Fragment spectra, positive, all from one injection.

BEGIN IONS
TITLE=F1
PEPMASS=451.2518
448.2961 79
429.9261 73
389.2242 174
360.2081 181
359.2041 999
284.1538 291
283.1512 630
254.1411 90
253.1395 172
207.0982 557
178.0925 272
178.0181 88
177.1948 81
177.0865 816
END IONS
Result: Ion formula probably C17H35N6O8+. Estimated probability 0.57. RT 4.2 min.
Annotated peaks: 177.0865 = C6H13N2O4+; 253.1395 = C9H21N2O6+ loss of C8H14N4O2; 283.1512 = C10H23N2O7+ loss of C7H12N4O; 359.2041 = C14H27N6O5+ loss of C3H8O3; 389.2242 = C16H31N5O6+•
Chance of each structure for C17H34N6O8 [M+H]+: COCOCN(COC)c1nc(N(COC)COC)nc(N(COC)COCOC)n1 (0.16); something else (0.84)

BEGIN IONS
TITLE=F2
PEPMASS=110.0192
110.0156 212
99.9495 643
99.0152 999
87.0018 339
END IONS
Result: Likely magnesium adduct ion: MgC2H7O2Na+. This scan alone may not settle the call. Estimated probability 0.80. RT 4.2 min.

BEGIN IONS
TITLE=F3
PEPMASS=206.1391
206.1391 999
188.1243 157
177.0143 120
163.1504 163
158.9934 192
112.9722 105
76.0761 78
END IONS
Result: Ion formula probably C9H20NO4+. RT 4.3 min.

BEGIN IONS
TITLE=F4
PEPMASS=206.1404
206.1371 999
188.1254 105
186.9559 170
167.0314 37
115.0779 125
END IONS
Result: Ion formula C9H20NO4+; adduct and structure open. This scan alone may not settle the call. RT 4.4 min.

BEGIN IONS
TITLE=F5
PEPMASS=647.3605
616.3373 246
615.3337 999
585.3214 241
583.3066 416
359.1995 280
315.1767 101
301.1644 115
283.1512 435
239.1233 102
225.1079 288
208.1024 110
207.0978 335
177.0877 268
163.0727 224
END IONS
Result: [M+H]+ of C24H46N12O9; best candidate, uncertain: COCN(COC)c1nc(NCOCNc2nc(N(COC)COC)nc(N(COC)COC)n2)nc(N(COC)COC)n1. This scan alone may not settle the call. Estimated probability 0.50. RT 4.4 min.
Annotated peaks: 163.0727 = C6H7N6+; 583.3066 = C22H39N12O7+ loss of C2H8O2; 585.3214 = C22H41N12O7+ loss of C2H6O2; 615.3337 = C23H43N12O8+ loss of CH4O
Chance of each structure for C24H46N12O9 [M+H]+: COCN(COC)c1nc(NCOCNc2nc(N(COC)COC)nc(N(COC)COC)n2)nc(N(COC)COC)n1 (0.50); something else (0.50)

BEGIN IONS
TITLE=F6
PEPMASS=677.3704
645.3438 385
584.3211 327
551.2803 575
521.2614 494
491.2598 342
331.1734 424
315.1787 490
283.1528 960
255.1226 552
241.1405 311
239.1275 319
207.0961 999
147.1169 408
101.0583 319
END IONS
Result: Neutral losses: CH4O to 645.3438. By mass alone: 147.1169 C11H15+. RT 4.4 min.

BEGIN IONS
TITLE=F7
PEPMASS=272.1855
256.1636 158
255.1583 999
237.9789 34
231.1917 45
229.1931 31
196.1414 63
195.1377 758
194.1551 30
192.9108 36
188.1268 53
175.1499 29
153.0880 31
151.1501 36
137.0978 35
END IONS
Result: Ion formula probably C14H26NO4+. This scan alone may not settle the call. Estimated probability 0.82. RT 4.4 min.
Annotated peaks: 188.1268 = C9H18NO3+ loss of C5H8O; 195.1377 = C12H19O2+ loss of C2H7NO2; 255.1583 = C14H23O4+ loss of NH3

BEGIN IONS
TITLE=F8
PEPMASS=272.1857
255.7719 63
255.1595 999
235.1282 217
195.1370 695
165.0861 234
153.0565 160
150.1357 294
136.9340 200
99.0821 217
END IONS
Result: Ion formula probably C14H26NO4+. Estimated probability 0.65. RT 4.5 min.
Annotated peaks: 195.1370 = C12H19O2+ loss of C2H7NO2; 255.1595 = C14H23O4+ loss of NH3

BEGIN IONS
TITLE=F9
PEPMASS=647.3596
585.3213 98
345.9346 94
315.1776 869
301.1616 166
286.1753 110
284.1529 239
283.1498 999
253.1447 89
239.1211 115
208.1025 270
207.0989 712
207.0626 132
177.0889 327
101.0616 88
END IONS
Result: [M+H]+ of C24H46N12O9; best candidate, uncertain: COCN(COC)c1nc(NCOCNc2nc(N(COC)COC)nc(N(COC)COC)n2)nc(N(COC)COC)n1. This scan alone may not settle the call. Estimated probability 0.52. RT 4.5 min.
Annotated peaks: 177.0889 = C7H9N6+; 207.0626 = C7H7N6O2+; 207.0989 = C8H11N6O+; 585.3213 = C22H41N12O7+ loss of C2H6O2
Chance of each structure for C24H46N12O9 [M+H]+: COCN(COC)c1nc(NCOCNc2nc(N(COC)COC)nc(N(COC)COC)n2)nc(N(COC)COC)n1 (0.52); something else (0.48)

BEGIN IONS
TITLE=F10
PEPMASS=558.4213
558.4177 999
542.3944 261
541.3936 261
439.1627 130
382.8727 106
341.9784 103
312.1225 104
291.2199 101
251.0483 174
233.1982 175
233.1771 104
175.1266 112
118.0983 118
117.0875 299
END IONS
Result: Ion formula C27H60NO10+; adduct and structure open. This scan alone may not settle the call. RT 4.7 min.

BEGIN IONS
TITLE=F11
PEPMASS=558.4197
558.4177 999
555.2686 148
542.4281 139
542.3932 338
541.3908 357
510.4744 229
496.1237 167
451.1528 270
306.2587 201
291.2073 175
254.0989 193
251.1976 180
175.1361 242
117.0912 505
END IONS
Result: Ion formula C27H60NO10+; adduct and structure open. This scan alone may not settle the call. RT 4.7 min.

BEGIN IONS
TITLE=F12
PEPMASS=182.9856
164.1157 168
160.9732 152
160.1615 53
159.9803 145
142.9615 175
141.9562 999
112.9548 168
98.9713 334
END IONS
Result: Reads as inorganic or metal-containing ion. This scan alone may not settle the call. Estimated probability 0.74. RT 4.8 min.

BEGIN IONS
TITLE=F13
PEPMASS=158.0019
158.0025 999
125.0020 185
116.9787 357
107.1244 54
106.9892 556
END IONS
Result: Reads as inorganic or metal-containing ion. This scan alone may not settle the call. Estimated probability 0.51. RT 4.8 min.

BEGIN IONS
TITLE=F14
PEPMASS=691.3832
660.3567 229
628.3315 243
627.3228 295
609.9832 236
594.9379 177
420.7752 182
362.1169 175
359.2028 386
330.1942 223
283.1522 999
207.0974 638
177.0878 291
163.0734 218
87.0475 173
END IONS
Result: Likely formula C42H50N4O5 ([M+H]+, ion C42H51N4O5+). This scan alone may not settle the call. Estimated probability 0.70. RT 4.9 min.
Annotated peaks: 163.0734 = C8H9N3O+•; 177.0878 = C6H13N2O4+; 207.0974 = C7H15N2O5+; 359.2028 = C25H27O2+; 362.1169 = C25H16NO2+; 627.3228 = C41H43N2O4+ loss of CH8N2O; 628.3315 = C41H44N2O4+•
Chance of each structure for C42H50N4O5 [M+H]+: CCC12CC3CC4(CN5CCC67C(=C(C(=O)OC)CC8(CCOC48)C56)Nc4ccccc47)CN4c5ccccc5C5(CCN(CC(O)C1O)C25)C34 (0.21); something else (0.79)

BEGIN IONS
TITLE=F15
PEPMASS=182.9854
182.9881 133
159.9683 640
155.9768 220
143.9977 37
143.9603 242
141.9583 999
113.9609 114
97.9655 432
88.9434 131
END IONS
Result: Reads as inorganic or metal-containing ion. Estimated probability 0.80. RT 4.9 min.

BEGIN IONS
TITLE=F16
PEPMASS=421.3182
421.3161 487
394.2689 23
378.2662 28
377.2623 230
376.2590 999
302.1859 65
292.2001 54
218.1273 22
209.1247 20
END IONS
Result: Candidate ion formulas, none certain: C23H41N4O3+ (score 0.16, explains 61%). Neutral losses: C2H7N to 376.2590. RT 4.9 min.

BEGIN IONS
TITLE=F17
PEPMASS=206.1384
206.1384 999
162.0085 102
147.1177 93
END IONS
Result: Ion formula probably C9H20NO4+. This scan alone may not settle the call. RT 5.1 min.

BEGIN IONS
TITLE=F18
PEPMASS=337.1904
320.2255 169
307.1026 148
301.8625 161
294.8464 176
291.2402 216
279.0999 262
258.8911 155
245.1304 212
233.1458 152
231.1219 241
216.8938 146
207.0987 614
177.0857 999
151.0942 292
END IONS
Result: Ion formula probably C21H25N2O2+. This scan alone may not settle the call. Much of the strong signal is not assigned to this ion. RT 5.2 min.

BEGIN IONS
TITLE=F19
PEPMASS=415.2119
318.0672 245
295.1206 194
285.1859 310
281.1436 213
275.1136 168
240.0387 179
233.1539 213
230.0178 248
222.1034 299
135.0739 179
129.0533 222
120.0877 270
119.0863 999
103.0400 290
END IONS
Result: Ion formula C24H31O6+; adduct and structure open. This scan alone may not settle the call. RT 5.2 min.

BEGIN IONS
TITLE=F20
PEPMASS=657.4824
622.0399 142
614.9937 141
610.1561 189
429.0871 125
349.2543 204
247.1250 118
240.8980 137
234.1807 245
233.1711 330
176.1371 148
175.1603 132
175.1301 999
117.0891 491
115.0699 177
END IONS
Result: Ion formula probably C33H69O12+. This scan alone may not settle the call. Much of the strong signal is not assigned to this ion. RT 5.3 min.

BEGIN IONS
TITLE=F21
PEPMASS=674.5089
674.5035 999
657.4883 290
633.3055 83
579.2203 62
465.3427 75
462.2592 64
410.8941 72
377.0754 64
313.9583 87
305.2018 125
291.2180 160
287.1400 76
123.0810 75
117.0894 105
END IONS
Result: Ion formula probably C33H72NO12+. Another ion of the same compound would help confirm this. RT 5.3 min.

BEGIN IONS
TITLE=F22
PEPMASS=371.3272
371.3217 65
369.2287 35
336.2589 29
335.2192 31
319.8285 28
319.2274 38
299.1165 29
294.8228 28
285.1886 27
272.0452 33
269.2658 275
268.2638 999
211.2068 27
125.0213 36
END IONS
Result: Ion formula probably C21H43N2O3+. This scan alone may not settle the call. Estimated probability 0.70. RT 5.4 min.
Annotated peaks: 268.2638 = C17H34NO+ loss of C4H9NO2

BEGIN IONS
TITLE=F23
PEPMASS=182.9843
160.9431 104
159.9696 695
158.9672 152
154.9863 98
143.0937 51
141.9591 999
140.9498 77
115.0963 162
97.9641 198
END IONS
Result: Reads as inorganic or metal-containing ion. Estimated probability 0.80. RT 5.5 min.

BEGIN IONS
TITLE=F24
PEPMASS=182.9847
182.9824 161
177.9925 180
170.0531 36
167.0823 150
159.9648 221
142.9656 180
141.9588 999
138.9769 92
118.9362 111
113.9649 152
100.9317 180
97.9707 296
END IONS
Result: Likely iron adduct ion: FeC5H7N2O2+. Estimated probability 0.70. RT 5.5 min.

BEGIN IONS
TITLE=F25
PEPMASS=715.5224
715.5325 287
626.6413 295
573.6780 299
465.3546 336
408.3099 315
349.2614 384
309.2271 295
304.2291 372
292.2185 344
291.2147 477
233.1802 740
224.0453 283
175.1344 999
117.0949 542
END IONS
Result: Ion formula probably C36H75O13+. Much of the strong signal is not assigned to this ion. RT 5.6 min.

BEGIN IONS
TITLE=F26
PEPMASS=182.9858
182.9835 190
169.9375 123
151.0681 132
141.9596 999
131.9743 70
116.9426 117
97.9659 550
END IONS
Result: Likely iron adduct ion: FeC5H7N2O2+. This scan alone may not settle the call. Estimated probability 0.68. RT 5.6 min.

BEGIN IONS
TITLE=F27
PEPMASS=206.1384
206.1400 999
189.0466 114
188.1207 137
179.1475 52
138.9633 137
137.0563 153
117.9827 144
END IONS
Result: Ion formula probably C9H20NO4+. This scan alone may not settle the call. RT 5.7 min.

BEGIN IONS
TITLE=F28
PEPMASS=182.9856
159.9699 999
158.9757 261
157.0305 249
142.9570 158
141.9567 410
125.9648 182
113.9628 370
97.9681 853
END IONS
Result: Reads as inorganic or metal-containing ion. Estimated probability 0.80. RT 5.8 min.

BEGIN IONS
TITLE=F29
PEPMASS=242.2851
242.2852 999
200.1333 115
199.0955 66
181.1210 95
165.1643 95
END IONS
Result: Ion formula probably C16H36N+. RT 5.8 min.

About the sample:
Organism or sample type: Homo sapiens
MS platform: maXis
Preparation in this study: Saliva extracted with methanol-water (4:1); reverse-phase C18 LC-MS/MS, positive electrospray ionisation, maXis QTOF; features processed with MZmine2 and GNPS.
Method: C18 reverse phase, ESI positive, maXis
Dentition stage: Mixed
Extract: methanol-water (4:1)
Material: saliva
Clinical group: severe dental caries
Study: Children Saliva
Repository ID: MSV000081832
